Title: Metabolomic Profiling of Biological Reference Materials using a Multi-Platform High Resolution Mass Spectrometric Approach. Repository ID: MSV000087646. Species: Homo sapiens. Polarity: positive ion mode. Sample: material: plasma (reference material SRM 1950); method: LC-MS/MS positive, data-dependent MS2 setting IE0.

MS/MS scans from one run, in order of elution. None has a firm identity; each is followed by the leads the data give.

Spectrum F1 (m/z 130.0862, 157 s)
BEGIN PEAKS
70.065 Th / 2
84.044 Th / 28 = C4H6NO+ loss of C2H6O
84.081 Th / 100 = C5H10N+ loss of CH2O2
88.039 Th / 3
97.008 Th / 6
130.086 Th / 36 = precursor
END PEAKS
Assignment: [M+H]+ of C6H11NO2; best candidate, uncertain: Pipecolic acid, O=C(O)C1CCCCN1. Class: Carboxylic acids and derivatives.
Ranked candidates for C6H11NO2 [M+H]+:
Pipecolic acid, O=C(O)C1CCCCN1: 0.69
something else: 0.31

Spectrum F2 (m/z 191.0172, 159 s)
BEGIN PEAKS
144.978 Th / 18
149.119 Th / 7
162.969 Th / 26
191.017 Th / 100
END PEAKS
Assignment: The ion is C5H4N4NaO3+. Another ion of the same compound would help confirm this.

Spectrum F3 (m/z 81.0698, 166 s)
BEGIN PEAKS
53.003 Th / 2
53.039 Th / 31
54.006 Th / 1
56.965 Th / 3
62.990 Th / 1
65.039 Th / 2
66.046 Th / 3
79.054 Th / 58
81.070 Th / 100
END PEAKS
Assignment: The ion is C6H9+.

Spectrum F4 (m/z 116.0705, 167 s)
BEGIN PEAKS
56.943 Th / 5
56.965 Th / 2
57.935 Th / 3
70.065 Th / 100 = C4H8N+ pyrrolinium (proline/pyrrolidine immonium)
72.937 Th / 9
74.938 Th / 32
90.948 Th / 5
92.948 Th / 21
93.054 Th / 4
110.959 Th / 4
113.964 Th / 5
116.071 Th / 36 = precursor
END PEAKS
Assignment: [M+H]+ of C5H9NO2, probably Proline, O=C(O)C1CCCN1. Class: Carboxylic acids and derivatives.
Ranked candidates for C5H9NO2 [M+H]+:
Proline, O=C(O)C1CCCN1: 0.82
something else: 0.18

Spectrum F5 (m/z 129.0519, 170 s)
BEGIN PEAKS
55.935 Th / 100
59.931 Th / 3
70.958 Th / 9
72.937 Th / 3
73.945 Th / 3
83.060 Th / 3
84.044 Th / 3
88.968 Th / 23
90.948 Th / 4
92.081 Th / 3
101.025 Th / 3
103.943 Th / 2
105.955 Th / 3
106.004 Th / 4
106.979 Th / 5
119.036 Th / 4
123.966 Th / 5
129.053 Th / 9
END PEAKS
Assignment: Best ion formula, uncertain: C4H10NaO3+. The call may need more than this one scan. Much of the strong signal is not assigned to this ion.

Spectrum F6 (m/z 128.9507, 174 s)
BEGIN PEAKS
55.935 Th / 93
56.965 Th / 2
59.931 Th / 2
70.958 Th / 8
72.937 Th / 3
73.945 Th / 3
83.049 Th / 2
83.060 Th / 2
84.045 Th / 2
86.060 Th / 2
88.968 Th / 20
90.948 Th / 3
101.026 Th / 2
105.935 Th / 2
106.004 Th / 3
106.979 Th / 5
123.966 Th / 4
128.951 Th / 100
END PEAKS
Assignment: Likely inorganic or metal-containing ion.

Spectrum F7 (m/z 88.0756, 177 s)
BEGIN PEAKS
53.039 Th / 4 = C4H5+ loss of H2O + NH3
56.050 Th / 8 = C3H6N+ loss of CH4O
56.965 Th / 41
60.045 Th / 2
61.029 Th / 3
70.065 Th / 79 = C4H8N+ loss of H2O
71.013 Th / 2
71.049 Th / 11 = C4H7O+ loss of NH3
72.998 Th / 16
74.937 Th / 2
84.044 Th / 18
86.018 Th / 2
88.076 Th / 100 = precursor
END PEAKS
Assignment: Best ion formula, uncertain: C4H10NO+. May be an in-source fragment.

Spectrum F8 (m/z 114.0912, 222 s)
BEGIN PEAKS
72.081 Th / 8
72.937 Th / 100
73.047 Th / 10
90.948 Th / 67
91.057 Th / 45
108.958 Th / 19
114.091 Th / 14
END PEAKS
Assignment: The ion is C6H12NO+. Another ion of the same compound would help confirm this. Much of the strong signal is not assigned to this ion.

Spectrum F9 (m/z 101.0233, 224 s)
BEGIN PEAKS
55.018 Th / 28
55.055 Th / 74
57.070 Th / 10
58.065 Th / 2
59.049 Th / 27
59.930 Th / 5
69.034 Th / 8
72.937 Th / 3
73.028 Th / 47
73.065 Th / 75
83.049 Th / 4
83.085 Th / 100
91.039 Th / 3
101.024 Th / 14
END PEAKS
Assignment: Best ion formula, uncertain: C4H5O3+. Much of the strong signal is not assigned to this ion.

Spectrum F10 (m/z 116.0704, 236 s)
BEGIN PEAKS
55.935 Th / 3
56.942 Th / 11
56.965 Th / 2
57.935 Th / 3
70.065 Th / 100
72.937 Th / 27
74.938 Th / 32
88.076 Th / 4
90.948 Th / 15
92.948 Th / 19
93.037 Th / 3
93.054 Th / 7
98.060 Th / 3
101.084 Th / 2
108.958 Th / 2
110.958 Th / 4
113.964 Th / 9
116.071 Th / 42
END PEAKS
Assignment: [M+H]+ of C5H9NO2, probably Proline, O=C(O)C1CCCN1.

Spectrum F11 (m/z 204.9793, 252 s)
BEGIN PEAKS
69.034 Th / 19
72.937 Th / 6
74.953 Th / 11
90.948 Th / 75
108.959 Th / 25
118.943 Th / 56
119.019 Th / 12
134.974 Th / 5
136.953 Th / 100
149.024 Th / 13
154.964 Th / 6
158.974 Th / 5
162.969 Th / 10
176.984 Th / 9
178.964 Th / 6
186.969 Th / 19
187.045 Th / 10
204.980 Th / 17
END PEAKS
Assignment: Likely inorganic or metal-containing ion.

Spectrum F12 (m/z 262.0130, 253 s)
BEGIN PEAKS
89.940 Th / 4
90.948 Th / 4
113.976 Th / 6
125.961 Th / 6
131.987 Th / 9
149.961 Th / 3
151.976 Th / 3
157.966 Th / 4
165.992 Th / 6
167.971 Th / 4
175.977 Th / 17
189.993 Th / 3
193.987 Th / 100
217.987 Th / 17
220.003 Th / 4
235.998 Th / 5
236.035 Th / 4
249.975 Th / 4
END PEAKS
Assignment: Likely inorganic or metal-containing ion.

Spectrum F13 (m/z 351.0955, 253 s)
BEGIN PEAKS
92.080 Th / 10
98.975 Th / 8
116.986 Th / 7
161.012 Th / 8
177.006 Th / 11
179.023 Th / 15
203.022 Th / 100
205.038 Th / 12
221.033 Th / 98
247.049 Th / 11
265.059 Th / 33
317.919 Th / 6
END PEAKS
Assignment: Likely calcium adduct ion: CaC12H23O9+.

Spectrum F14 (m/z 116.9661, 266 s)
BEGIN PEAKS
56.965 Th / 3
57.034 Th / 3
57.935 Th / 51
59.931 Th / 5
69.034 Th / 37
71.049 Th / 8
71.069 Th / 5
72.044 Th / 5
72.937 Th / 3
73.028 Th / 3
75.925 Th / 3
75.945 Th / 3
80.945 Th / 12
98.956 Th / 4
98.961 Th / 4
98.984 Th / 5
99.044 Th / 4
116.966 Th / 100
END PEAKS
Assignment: Likely inorganic or metal-containing ion.

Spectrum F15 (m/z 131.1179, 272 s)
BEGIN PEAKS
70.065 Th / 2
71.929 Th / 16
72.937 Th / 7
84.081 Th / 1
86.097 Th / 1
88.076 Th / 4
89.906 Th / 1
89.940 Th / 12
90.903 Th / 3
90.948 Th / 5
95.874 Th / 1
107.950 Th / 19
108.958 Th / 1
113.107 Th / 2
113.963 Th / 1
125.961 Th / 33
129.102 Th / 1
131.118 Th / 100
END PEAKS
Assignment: The ion is C6H15N2O+.

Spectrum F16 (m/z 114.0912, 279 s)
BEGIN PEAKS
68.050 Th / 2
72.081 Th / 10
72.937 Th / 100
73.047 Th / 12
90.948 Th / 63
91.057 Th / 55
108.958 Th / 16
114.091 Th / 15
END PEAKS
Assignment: The ion is C6H12NO+. Another ion of the same compound would help confirm this. Much of the strong signal is not assigned to this ion.

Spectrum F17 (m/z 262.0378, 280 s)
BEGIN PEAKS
53.931 Th / 2
116.053 Th / 3
119.050 Th / 2
134.167 Th / 2
136.076 Th / 34 = C8H10NO+ tyrosine immonium
147.044 Th / 3
165.054 Th / 9 = C9H9O3+ loss of H3NO3S
182.082 Th / 3
193.988 Th / 2
216.032 Th / 100 = C8H10NO4S+ loss of CH2O2
262.038 Th / 13 = precursor
END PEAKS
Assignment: [M+H]+ of C9H11NO6S, probably tyrosine O-sulfate, NC(Cc1ccc(OS(=O)(=O)O)cc1)C(=O)O. Class: Carboxylic acids and derivatives.
Ranked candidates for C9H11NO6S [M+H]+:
tyrosine O-sulfate, NC(Cc1ccc(OS(=O)(=O)O)cc1)C(=O)O: 0.75
something else: 0.25

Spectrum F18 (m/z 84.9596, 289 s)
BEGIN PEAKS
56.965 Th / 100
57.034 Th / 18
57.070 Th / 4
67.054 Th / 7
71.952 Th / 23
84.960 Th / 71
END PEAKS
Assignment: Likely inorganic or metal-containing ion.

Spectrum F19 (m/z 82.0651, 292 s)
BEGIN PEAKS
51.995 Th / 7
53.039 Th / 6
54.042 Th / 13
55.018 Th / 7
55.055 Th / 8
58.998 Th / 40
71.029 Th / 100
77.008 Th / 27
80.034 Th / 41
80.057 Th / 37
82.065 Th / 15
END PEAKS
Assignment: Low-mass fragments fit 55.055 C4H7+. Formula: undetermined. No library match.

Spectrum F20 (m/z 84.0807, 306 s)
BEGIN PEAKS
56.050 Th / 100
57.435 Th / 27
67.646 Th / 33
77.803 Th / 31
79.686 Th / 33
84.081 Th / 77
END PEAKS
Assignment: The ion is C5H10N+. A better scan would help confirm this.

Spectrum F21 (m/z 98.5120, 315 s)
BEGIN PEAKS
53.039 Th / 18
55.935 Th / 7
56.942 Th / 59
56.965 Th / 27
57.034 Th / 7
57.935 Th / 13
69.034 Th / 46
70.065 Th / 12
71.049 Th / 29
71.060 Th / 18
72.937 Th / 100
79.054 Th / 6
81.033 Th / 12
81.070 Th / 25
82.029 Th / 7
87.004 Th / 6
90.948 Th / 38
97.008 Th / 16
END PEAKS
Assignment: Formula: undetermined. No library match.

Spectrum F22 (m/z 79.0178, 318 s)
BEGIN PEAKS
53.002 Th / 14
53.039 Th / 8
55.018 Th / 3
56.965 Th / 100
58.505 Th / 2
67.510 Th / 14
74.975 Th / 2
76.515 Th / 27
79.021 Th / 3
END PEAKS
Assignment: The ion is C5H3O+. May be an in-source fragment. Much of the strong signal is not assigned to this ion.

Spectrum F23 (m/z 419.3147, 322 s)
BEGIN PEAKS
57.070 Th / 37 = C4H9+
71.086 Th / 100 = C5H11+
85.101 Th / 44 = C6H13+
92.079 Th / 7
93.877 Th / 6
149.023 Th / 69 = C8H5O3+
274.760 Th / 8
END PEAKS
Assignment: C26H43O4+; most likely C26H42O4 as [M+H]+. No structure assigned. Class: Benzene and substituted derivatives.
Ranked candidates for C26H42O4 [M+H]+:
Diisononyl phthalate, CC(C)CCCCCCOC(=O)c1ccccc1C(=O)OCCCCCCC(C)C: 0.30
Bis(3,5,5-trimethylhexyl) phthalate, CC(CCOC(=O)c1ccccc1C(=O)OCCC(C)CC(C)(C)C)CC(C)(C)C: 0.05
bis(2,4-dimethylheptyl) benzene-1,2-dicarboxylate, CCCC(C)CC(C)COC(=O)c1ccccc1C(=O)OCC(C)CC(C)CCC: 0.03
something else: 0.62

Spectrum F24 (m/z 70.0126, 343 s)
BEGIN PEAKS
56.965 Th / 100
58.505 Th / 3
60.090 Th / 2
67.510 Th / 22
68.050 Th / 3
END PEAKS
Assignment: Likely inorganic or metal-containing ion.

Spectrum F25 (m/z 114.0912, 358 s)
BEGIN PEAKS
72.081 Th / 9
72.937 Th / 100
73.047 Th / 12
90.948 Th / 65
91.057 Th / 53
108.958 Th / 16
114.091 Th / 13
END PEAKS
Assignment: The ion is C6H12NO+. Another ion of the same compound would help confirm this. Much of the strong signal is not assigned to this ion.
